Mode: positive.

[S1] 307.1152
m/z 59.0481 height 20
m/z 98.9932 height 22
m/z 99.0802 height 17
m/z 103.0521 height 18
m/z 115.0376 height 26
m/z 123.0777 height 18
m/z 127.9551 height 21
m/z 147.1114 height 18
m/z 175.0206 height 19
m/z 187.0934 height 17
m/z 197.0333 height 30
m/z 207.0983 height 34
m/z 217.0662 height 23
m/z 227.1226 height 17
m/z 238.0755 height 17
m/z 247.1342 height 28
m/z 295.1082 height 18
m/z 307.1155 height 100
Fragments: 207.0983 C10H16NaO3+, 175.0206 C4H8NaO6+, 59.0481 C3H7O+. Tentative composition C14H20NaO6+. Retention 969 s.

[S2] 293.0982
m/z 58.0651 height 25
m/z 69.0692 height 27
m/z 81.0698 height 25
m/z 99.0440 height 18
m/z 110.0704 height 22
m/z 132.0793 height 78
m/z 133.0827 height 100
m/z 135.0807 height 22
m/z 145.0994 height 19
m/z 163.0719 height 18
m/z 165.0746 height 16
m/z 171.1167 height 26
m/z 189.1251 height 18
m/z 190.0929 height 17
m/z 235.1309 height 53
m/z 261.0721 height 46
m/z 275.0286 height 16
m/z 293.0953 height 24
Neutral losses: CH4O to 261.0721. Low-mass fragments fit 135.0807 C9H11O+, 110.0704 C5H8N3+, 81.0698 C6H9+, 69.0692 C5H9+, 58.0651 C3H8N+. No confident formula. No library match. Retention 975 s.

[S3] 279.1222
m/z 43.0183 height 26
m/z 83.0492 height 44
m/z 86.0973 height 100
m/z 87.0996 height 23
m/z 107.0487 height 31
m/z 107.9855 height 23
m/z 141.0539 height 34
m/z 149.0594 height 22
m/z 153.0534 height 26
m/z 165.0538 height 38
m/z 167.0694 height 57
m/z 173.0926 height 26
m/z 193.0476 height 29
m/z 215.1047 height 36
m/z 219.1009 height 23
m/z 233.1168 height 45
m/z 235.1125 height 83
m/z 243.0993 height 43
Neutral losses: CH2O2 to 233.1168, C2H4O2 to 219.1009, CH2O2 + H2O to 215.1047. Low-mass fragments fit 86.0973 C5H12N+, 83.0492 C5H7O+, 43.0183 C2H3O+. No confident formula. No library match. Retention 951 s.

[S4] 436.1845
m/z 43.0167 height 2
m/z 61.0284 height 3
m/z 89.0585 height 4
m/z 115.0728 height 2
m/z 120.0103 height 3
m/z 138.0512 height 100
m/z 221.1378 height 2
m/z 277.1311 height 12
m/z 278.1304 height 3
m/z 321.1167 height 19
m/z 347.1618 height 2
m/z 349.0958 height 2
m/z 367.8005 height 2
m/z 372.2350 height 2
Ranked ion formulas (unconfirmed): C17H31N3O8P+ 0.09. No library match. Retention 1023 s.

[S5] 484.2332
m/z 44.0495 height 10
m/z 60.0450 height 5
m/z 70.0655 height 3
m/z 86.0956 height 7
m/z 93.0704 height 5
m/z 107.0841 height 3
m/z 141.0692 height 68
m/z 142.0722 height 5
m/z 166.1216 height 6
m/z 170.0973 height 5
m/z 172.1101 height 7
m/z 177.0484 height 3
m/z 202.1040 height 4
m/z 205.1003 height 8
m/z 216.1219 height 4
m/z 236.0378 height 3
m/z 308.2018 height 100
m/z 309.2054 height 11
Neutral losses: C6H8O6 to 308.2018. Assigned ions: 308.2018 C21H26NO+, 205.1003 C16H13+, 141.0692 C11H9+, 44.0495 C2H6N+. [M+H]+ of C27H33NO7; a weak lead is CN(CC=CC#CC(C)(C)COC1OC(C(=O)O)C(O)C(O)C1O)Cc1cccc2ccccc12 or something close to it. Confidence 0.61. Retention 873 s.
Possible structures for C27H33NO7 [M+H]+ (probability): CN(CC=CC#CC(C)(C)COC1OC(C(=O)O)C(O)C(O)C1O)Cc1cccc2ccccc12 (0.61); not listed (0.39)

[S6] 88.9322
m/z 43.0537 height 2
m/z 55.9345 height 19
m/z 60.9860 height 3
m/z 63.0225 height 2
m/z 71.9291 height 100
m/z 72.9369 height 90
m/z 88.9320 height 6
Likely inorganic or metal-containing ion. Confidence 0.80. Retention 918 s.

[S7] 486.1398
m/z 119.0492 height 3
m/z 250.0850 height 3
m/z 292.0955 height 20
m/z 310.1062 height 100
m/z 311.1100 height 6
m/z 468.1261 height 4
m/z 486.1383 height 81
Neutral losses: C6H8O6 to 310.1062. [M+H]+ of C24H23NO10; a weak lead is O=C(CCc1nc(-c2ccc(O)cc2)c(-c2ccccc2)o1)OC1OC(C(=O)O)C(O)C(O)C1O or something close to it. Confidence 0.52. Retention 877 s.
Possible structures for C24H23NO10 [M+H]+ (probability): O=C(CCc1nc(-c2ccc(O)cc2)c(-c2ccccc2)o1)OC1OC(C(=O)O)C(O)C(O)C1O (0.36); O=C(O)CCc1nc(-c2ccc(OC3OC(C(=O)O)C(O)C(O)C3O)cc2)c(-c2ccccc2)o1 (0.14); not listed (0.50)

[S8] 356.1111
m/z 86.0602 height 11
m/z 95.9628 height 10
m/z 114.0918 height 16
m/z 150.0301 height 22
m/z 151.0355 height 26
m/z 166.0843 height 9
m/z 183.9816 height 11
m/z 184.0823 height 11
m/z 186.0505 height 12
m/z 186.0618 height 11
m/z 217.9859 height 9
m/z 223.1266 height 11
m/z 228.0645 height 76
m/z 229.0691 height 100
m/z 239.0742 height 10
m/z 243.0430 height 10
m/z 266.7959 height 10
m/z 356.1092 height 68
Low-mass fragments fit 114.0918 C6H12NO+, 86.0602 C4H8NO+. No confident formula. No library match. Retention 895 s.

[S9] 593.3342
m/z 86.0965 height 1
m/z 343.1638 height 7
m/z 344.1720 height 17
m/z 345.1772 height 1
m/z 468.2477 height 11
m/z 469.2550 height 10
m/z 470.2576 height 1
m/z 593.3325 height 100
Likely formula C33H44N4O6 ([M+H]+, ion C33H45N4O6+). Class: Tetrapyrroles and derivatives. Confidence 0.74. Retention 998 s.
Possible structures for C33H44N4O6 [M+H]+ (probability): CCC1=C(C)C(Cc2[nH]c(C=C3N=C(CC4NC(=O)C(C)C4CC)C(C)=C3CCC(=O)O)c(CCC(=O)O)c2C)NC1=O (in silico) (0.19); not listed (0.81)

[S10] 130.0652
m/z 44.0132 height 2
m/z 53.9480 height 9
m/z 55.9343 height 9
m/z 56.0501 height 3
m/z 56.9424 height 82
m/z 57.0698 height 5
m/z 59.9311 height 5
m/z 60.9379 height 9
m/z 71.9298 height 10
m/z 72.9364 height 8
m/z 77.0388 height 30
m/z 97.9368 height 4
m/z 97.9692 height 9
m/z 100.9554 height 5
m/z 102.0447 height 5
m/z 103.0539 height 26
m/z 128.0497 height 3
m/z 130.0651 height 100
Neutral losses: HCN to 103.0539. Tentative composition C9H8N+. This spectrum alone may not be enough to confirm it. Retention 893 s.

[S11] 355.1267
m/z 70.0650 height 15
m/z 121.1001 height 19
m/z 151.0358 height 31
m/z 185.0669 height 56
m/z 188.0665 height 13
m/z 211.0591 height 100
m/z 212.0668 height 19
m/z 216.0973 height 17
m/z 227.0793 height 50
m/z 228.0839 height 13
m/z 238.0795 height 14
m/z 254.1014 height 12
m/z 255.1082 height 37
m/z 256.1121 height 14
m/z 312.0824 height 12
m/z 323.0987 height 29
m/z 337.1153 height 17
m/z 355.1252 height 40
Neutral losses: H2O to 337.1153, CH4O to 323.0987. Low-mass fragments fit 70.0650 C4H8N+. Ranked ion formulas (unconfirmed): C17H20N2NaO5+ 0.21. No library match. Retention 883 s.

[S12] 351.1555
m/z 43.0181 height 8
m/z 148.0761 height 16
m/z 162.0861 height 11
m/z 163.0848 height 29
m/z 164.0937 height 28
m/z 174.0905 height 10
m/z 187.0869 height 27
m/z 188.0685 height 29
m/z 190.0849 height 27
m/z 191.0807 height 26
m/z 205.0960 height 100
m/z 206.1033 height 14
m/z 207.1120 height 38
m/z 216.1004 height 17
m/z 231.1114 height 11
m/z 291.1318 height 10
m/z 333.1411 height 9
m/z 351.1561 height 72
Neutral losses: C6H10O4 to 205.0960, C8H13NO5 to 148.0761. Low-mass fragments fit 43.0181 C2H3O+. No confident formula. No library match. Retention 876 s.

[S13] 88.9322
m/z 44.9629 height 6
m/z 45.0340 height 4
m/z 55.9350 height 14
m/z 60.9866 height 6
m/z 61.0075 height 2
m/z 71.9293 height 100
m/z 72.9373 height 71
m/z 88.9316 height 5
Likely inorganic or metal-containing ion. Confidence 0.80. Retention 1013 s.

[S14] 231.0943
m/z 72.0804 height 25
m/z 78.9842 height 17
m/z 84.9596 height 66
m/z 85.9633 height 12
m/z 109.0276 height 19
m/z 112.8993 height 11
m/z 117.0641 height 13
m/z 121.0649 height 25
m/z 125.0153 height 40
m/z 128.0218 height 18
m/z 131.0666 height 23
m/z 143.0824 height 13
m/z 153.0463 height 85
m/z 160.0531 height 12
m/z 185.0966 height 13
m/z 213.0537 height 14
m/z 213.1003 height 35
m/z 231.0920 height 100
Neutral losses: C6H6 to 153.0463. Tentative composition C14H16OP+. This spectrum alone may not be enough to confirm it. Retention 1009 s.

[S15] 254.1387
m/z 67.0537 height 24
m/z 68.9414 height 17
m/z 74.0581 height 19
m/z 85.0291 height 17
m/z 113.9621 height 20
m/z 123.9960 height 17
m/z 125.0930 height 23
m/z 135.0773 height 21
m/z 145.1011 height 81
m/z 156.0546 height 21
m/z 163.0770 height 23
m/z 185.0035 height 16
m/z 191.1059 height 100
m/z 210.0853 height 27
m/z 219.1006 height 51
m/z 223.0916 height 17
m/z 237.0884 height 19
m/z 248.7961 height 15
Neutral losses: H2O + NH3 to 219.1006. Composition C13H20NO4+; not identified further. Retention 986 s.

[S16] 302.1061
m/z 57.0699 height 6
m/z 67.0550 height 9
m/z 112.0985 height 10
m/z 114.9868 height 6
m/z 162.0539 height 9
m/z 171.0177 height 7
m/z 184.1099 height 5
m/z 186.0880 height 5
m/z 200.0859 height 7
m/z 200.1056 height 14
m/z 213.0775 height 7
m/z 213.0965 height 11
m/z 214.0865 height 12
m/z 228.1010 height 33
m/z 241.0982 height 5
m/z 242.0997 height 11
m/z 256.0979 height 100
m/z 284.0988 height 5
Low-mass fragments fit 67.0550 C5H7+, 57.0699 C4H9+. No confident formula. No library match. Retention 856 s.

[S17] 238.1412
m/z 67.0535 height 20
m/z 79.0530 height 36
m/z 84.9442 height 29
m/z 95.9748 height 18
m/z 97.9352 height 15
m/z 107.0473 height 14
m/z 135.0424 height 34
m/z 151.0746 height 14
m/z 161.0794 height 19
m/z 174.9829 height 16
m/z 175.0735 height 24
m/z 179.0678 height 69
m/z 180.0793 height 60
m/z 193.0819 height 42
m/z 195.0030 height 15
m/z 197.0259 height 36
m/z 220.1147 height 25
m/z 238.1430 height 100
Neutral losses: C2H7N to 193.0819, C3H9N to 179.0678. Low-mass fragments fit 67.0535 C5H7+. No confident formula. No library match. Retention 934 s.

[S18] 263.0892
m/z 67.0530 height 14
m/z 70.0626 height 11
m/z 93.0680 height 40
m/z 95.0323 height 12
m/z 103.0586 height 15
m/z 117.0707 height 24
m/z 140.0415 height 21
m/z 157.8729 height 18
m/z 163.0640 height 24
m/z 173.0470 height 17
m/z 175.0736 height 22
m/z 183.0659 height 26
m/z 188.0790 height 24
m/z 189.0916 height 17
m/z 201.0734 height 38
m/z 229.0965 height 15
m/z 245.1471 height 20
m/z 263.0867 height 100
Tentative composition C12H16NaO5+. Retention 945 s.

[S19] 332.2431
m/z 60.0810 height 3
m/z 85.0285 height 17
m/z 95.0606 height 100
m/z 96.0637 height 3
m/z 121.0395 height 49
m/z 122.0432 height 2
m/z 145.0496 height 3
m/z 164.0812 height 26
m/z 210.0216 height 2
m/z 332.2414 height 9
Composition C17H34NO5+; not identified further. This scan alone may not settle the call. Some main peaks are unassigned, so the spectrum may be mixed. Retention 986 s.

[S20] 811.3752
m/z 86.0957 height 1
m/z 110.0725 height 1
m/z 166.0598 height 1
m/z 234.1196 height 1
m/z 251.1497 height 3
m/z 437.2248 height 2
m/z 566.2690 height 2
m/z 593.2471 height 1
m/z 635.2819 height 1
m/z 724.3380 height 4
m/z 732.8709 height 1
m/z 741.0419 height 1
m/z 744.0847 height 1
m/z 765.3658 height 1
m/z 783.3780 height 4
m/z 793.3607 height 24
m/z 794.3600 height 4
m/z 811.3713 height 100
Neutral losses: H2O to 793.3607, CO to 783.3780. Low-mass fragments fit 86.0957 C5H12N+. No confident formula. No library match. Retention 910 s.

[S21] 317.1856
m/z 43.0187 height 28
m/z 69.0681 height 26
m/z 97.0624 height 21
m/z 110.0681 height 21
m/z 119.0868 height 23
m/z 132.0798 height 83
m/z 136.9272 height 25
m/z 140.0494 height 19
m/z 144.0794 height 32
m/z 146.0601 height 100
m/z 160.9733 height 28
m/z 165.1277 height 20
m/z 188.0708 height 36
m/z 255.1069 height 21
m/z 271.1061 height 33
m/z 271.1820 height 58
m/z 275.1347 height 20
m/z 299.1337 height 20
Likely formula C18H24N2O3 ([M+H]+, ion C18H25N2O3+). Retention 942 s.

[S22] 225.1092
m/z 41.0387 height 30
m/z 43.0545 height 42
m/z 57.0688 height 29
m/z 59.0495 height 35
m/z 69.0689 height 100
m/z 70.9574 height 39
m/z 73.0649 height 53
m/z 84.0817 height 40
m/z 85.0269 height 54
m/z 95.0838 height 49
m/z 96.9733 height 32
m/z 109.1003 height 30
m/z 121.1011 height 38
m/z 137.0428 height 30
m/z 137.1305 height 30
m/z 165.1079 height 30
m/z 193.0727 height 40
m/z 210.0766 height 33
Low-mass fragments fit 109.1003 C8H13+, 69.0689 C5H9+, 59.0495 C3H7O+, 57.0688 C4H9+, 43.0545 C3H7+, 41.0387 C3H5+. No confident formula. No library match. Retention 1028 s.

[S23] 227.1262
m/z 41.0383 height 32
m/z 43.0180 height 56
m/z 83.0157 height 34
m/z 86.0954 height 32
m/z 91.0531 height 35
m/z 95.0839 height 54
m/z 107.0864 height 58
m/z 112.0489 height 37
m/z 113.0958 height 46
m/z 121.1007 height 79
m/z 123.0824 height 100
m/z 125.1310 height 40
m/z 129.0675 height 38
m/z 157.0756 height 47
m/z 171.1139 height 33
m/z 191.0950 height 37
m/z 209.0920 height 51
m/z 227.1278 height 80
Neutral losses: C5H8O4 to 95.0839. Low-mass fragments fit 121.1007 C9H13+, 86.0954 C5H12N+, 43.0180 C2H3O+, 41.0383 C3H5+. No confident formula. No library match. Retention 1018 s.

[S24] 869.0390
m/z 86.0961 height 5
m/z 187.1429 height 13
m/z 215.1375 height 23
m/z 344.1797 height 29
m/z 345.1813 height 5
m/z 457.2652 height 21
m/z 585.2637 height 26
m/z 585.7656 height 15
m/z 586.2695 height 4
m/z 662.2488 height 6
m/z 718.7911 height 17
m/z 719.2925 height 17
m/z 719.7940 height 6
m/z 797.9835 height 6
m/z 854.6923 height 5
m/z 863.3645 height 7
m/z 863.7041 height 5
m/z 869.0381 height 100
Low-mass fragments fit 86.0961 C5H12N+. No confident formula. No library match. Retention 1027 s.

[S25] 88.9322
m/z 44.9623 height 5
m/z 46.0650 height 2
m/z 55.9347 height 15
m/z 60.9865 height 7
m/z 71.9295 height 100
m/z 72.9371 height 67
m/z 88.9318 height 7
Likely inorganic or metal-containing ion. Confidence 0.80. Retention 878 s.

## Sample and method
Sample origin: Homo sapiens
Mass spectrometer: 6545 Q-TOF LC/MS
Dataset: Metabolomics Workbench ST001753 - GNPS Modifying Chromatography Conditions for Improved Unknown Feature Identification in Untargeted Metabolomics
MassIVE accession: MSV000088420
